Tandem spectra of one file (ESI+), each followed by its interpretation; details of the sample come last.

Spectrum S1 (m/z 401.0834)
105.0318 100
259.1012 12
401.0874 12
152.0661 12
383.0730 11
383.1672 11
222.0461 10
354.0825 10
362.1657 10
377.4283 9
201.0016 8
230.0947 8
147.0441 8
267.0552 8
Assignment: Ion formula probably C20H17O9+. This ion alone may not settle the call. Some main peaks are unassigned, so the spectrum may be mixed. Eluted at 207 s.

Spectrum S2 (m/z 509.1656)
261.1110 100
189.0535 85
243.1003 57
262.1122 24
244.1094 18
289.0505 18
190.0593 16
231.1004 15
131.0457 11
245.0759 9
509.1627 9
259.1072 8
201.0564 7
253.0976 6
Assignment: Ion formula probably C24H29O12+. Estimated probability 0.59. Eluted at 218 s.
Peak formulas, by exact mass: 189.0535 C11H9O3+ | 231.1004 C14H15O3+ | 243.1003 C15H15O3+ | 261.1110 C15H17O4+ | 509.1627 precursor

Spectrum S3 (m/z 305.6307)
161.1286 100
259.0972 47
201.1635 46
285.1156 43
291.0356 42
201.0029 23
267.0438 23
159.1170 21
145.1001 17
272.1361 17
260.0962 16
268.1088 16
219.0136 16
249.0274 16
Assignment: No confident match or formula. Eluted at 183 s.

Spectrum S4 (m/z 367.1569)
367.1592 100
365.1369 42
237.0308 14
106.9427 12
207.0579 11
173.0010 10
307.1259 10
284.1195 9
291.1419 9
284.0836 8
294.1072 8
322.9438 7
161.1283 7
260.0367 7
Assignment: No annotation. Eluted at 254 s.

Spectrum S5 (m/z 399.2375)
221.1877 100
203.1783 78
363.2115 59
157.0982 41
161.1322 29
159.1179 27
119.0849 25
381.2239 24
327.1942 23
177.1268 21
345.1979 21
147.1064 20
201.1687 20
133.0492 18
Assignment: Ion formula probably C21H35O7+. Some main peaks are unassigned, so the spectrum may be mixed. Eluted at 183 s.

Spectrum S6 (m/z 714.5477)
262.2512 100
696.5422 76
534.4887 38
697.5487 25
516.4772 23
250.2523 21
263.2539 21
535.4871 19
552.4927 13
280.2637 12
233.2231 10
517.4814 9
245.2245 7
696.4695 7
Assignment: A weak lead: HexCer 34:2;O3, C40H75NO9, [M+H]+. Estimated probability 0.51. Eluted at 702 s.
Peak formulas, by exact mass: 245.2245 C18H29+ | 250.2523 C17H32N+ | 262.2512 C18H32N+ | 280.2637 C18H34NO+ | 516.4772 C34H62NO2+ | 534.4887 C34H64NO3+ | 535.4871 C38H63O+ | 696.5422 C40H74NO8+ (loss of H2O)

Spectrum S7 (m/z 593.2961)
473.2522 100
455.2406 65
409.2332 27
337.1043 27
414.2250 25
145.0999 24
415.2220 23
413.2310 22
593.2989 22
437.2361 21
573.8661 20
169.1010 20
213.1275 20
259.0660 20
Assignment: Ion formula probably C31H45O11+. Estimated probability 0.59. Eluted at 222 s.
Peak formulas, by exact mass: 145.0999 C11H13+ | 169.1010 C13H13+ | 213.1275 C15H17O+ | 259.0660 C7H15O10+ | 409.2332 C26H33O4+ | 413.2310 C25H33O5+ | 437.2361 C20H37O10+ | 455.2406 C27H35O6+ | 473.2522 C27H37O7+ | 593.2989 precursor

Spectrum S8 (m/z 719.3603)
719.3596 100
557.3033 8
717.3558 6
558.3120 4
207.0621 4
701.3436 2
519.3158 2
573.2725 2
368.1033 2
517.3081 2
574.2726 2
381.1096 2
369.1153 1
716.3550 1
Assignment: Ion formula probably C36H56NaO13+. Estimated probability 0.83. Eluted at 233 s.
Peak formulas, by exact mass: 207.0621 C9H12NaO4+ | 557.3033 C30H46NaO8+ | 701.3436 C36H54NaO12+ (loss of H2O) | 719.3596 precursor

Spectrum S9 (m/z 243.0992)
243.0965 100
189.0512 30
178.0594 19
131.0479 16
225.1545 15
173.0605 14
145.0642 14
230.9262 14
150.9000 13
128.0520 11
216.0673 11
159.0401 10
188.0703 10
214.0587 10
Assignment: Ion formula probably C13H16NaO3+. Estimated probability 0.59. Eluted at 203 s.
Peak formulas, by exact mass: 145.0642 C10H9O+ (loss of C3H7NaO2) | 159.0401 C8H8NaO2+ (loss of C5H8O) | 173.0605 C11H9O2+ (loss of C2H7NaO) | 189.0512 C9H10NaO3+ (loss of C4H6) | 243.0965 precursor
Structure candidates for C13H16O3 [M+Na]+, most likely first: Precocene II, COc1cc2c(cc1OC)OC(C)(C)C=C2: 0.13 | something else: 0.87

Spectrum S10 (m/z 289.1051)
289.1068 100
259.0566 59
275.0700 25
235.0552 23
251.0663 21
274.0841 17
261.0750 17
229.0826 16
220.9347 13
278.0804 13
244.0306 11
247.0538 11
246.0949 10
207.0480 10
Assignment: Neutral losses: C2H4 to 261.0750, C2H4O2 to 229.0826. Eluted at 347 s.

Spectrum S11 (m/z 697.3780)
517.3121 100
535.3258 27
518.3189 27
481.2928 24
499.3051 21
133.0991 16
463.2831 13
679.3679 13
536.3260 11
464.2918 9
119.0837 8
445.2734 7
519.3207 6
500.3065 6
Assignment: C36H57O13+; most likely C36H56O13 as [M+H]+. No structure assigned. This scan alone may not settle the call. Estimated probability 0.85. Eluted at 234 s.
Peak formulas, by exact mass: 499.3051 C30H43O6+ | 517.3121 C30H45O7+ | 535.3258 C30H47O8+ | 679.3679 C36H55O12+ (loss of H2O)

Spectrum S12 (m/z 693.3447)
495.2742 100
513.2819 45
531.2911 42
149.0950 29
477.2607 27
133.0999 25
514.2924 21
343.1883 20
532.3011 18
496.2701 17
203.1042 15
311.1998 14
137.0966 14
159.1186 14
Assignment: Neutral losses: C6H10O5 to 531.2911, C6H12O6 to 513.2819. Eluted at 244 s.

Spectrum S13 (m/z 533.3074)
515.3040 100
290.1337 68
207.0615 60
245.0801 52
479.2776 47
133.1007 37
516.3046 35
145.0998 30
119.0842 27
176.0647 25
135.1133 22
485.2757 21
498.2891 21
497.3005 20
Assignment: Neutral losses: 3 H2O to 479.2776. Eluted at 230 s.

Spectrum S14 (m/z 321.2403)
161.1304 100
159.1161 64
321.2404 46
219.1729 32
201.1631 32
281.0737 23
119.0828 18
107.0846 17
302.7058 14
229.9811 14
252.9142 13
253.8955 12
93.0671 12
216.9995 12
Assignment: Composition C20H33O3+; not identified further. This scan alone may not settle the call. Some main peaks are unassigned, so the spectrum may be mixed. Eluted at 382 s.

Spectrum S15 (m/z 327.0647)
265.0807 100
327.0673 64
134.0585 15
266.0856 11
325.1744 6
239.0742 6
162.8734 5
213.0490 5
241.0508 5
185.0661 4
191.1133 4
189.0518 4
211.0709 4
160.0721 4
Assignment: Tentative formulas, best first: C13H15N2O6S+ 0.35. Eluted at 211 s.

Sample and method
Sample origin: Citrus sinensis
Mass spectrometer: maXis 4G
Preparation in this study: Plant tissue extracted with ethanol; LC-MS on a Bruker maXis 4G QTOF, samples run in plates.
Sample: genotype: rootstock: Sour Orange; hlb disease rating: 2; material: Leaf; strain: Parson Brown; health: Unclassified
Title: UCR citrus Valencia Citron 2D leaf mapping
